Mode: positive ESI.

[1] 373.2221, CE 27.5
109.102 1000 C8H13+ / 135.117 965 C10H15+ / 211.169 775 C13H23O2+ / 193.159 622 C13H21O+ / 175.148 393 C13H19+ / 119.086 392 C9H11+ / 95.086 280 C7H11+ / 107.086 200 C8H11+ / 133.101 188 C10H13+ / 67.055 145 C5H7+ / 121.101 135 C9H13+ / 81.071 133 C6H9+ / 137.096 124 C9H13O+ / 123.081 122 C8H11O+ / 69.071 120 C5H9+ / 151.148 108 C11H19+ / 83.086 83 C6H11+ / 149.132 79 C11H17+ / 109.065 78 C7H9O+ / 151.112 73 C10H15O+ / 69.034 72 C4H5O+ / 83.050 71 C5H7O+ / 55.055 67 C4H7+ / 85.029 64 C4H5O2+ / 93.070 64 C7H9+ / 123.117 56 C9H15+ / 105.070 45 C8H9+ / 97.029 39 / 79.055 38 / 91.055 38 / 111.081 36 / 153.128 35 / 99.081 33 / 85.066 32 / 59.050 29 / 57.071 27
Assignment: Likely formula C19H32O7 ([M+H]+, ion C19H33O7+). Likely class: Fatty Acyls. Estimated probability 0.97.
Candidates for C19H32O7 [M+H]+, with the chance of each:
0.12 CC1=CC(=O)CC(C)(C)C1CCC(C)OC1OC(CO)C(O)C(O)C1O
0.88 other

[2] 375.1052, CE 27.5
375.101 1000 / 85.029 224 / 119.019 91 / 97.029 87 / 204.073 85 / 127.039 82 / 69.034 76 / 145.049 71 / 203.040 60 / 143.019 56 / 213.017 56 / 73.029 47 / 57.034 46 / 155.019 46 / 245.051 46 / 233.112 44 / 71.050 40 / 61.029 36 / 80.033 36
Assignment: Fragments with one fitting formula: 97.029 C5H5O2+, 85.029 C4H5O2+, 73.029 C3H5O2+, 71.050 C4H7O+, 61.029 C2H5O2+. Formula: undetermined. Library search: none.

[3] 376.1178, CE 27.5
224.071 1000 C14H10NO2+ / 376.118 339 C22H18NO5+ (precursor) / 196.076 110 C13H10NO+ / 212.071 96 C13H10NO2+ / 225.078 47 / 254.081 34 / 147.044 20
Assignment: Likely formula C22H17NO5 ([M+H]+, ion C22H18NO5+). Estimated probability 0.73.

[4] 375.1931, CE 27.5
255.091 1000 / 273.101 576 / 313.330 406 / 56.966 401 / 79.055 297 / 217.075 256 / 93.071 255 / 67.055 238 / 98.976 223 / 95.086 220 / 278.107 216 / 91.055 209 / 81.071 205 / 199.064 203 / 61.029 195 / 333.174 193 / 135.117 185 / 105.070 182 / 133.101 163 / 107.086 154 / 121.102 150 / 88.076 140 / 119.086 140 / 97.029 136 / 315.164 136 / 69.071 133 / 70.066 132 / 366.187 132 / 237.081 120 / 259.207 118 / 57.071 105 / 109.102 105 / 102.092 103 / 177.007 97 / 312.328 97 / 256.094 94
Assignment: Fragments with one fitting formula: 135.117 C10H15+, 133.101 C10H13+, 121.102 C9H13+, 119.086 C9H11+, 109.102 C8H13+, 107.086 C8H11+, 105.070 C8H9+, 102.092 C5H12NO+, 97.029 C5H5O2+, 95.086 C7H11+, 93.071 C7H9+, 91.055 C7H7+, 88.076 C4H10NO+, 79.055 C6H7+, 70.066 C4H8N+, 69.071 C5H9+. Often a marker: 91.055 (benzyl or tropylium); isomers are possible. Formula: undetermined. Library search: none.

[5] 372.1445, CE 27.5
177.055 1000 C10H9O3+ / 56.050 662 C3H6N+ / 220.097 645 C12H14NO3+ / 165.055 382 C9H9O3+ / 372.144 351 C20H22NO6+ (precursor) / 329.102 326 C18H17O6+ / 123.044 249 C7H7O2+ / 147.044 147 C9H7O2+ / 149.060 91 C9H9O2+ / 317.102 49 C17H17O6+ / 119.050 45 C8H7O+ / 121.065 45 C8H9O+ / 174.055 29 / 135.044 27 / 68.998 22 / 93.070 22 / 107.050 20 / 161.060 20
Assignment: Likely formula C20H21NO6 ([M+H]+, ion C20H22NO6+). Estimated probability 0.78.

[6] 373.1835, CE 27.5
373.185 1000 C16H30NaO8+ (precursor) / 137.060 122 C8H9O2+ / 193.159 79 C13H21O+ / 109.102 75 C8H13+ / 203.053 74 C6H12NaO6+ / 137.096 48 C9H13O+ / 95.050 43 C6H7O+ / 211.169 36 C13H23O2+ / 69.034 33 C4H5O+ / 85.029 30 C4H5O2+ / 97.065 23 C6H9O+ / 115.040 23 C5H7O3+ / 195.136 19 C10H20NaO2+ / 201.037 19 C6H10NaO6+ / 193.120 18 C10H18NaO2+ / 67.055 17 C5H7+ / 97.029 17 C5H5O2+ / 167.071 17 C9H11O3+ / 79.055 15 C6H7+ / 83.050 15 C5H7O+ / 91.055 15 C7H7+ / 99.081 15 C6H11O+ / 147.080 15 C10H11O+ / 151.076 15 C9H11O2+ / 107.086 14 C8H11+ / 155.070 14 C8H11O3+ / 177.055 14 C10H9O3+ / 81.071 13 C6H9+ / 127.039 13 C6H7O3+ / 135.117 13 C10H15+ / 133.101 12 C10H13+ / 119.086 11 C9H11+ / 163.075 11 C10H11O2+ / 211.095 11 C9H16NaO4+ / 277.035 11 / 99.045 10 C5H7O2+
Assignment: Ion formula probably C16H30NaO8+. Estimated probability 0.57.

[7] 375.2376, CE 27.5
177.164 1000 C13H21+ / 121.102 453 C9H13+ / 213.185 318 C13H25O2+ / 107.086 282 C8H11+ / 95.086 225 C7H11+ / 195.175 175 C13H23O+ / 99.081 118 C6H11O+ / 69.071 98 C5H9+ / 93.070 98 C7H9+ / 81.071 92 C6H9+ / 83.086 69 C6H11+ / 135.117 66 C10H15+ / 109.102 63 C8H13+ / 55.055 58 C4H7+ / 111.081 58 C7H11O+ / 137.132 57 C10H17+ / 85.029 53 C4H5O2+ / 125.096 53 C8H13O+ / 97.102 42 C7H13+ / 79.055 33 / 149.133 33 / 85.065 27 / 105.070 26 / 69.034 24 / 67.055 22 / 57.071 20
Assignment: Tentatively Tsangane L 3-glucoside, CC1=C(CCC(C)O)C(C)(C)CC(OC2OC(CO)C(O)C(O)C2O)C1 or a related isomer (C19H34O7, [M+H]+). Estimated probability 0.63.
Candidates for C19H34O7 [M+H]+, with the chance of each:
0.33 Tsangane L 3-glucoside, CC1=C(CCC(C)O)C(C)(C)CC(OC2OC(CO)C(O)C(O)C2O)C1
0.12 CC1=C(CCC(C)OC2OC(CO)C(O)C(O)C2O)C(C)(C)CC(O)C1
0.55 other

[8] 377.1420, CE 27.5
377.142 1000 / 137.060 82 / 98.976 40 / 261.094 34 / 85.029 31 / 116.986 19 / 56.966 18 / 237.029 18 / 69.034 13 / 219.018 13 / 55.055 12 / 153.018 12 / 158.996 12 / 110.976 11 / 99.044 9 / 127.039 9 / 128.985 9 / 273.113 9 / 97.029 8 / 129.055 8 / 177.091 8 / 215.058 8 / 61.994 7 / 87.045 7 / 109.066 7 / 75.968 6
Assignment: Fragments with one fitting formula: 129.055 C6H9O3+, 127.039 C6H7O3+, 99.044 C5H7O2+, 97.029 C5H5O2+, 87.045 C4H7O2+, 85.029 C4H5O2+. Formula: undetermined. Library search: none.

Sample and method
Organism listed for the study: Camellia sinensis
Acquired on: Q Exactive
Study: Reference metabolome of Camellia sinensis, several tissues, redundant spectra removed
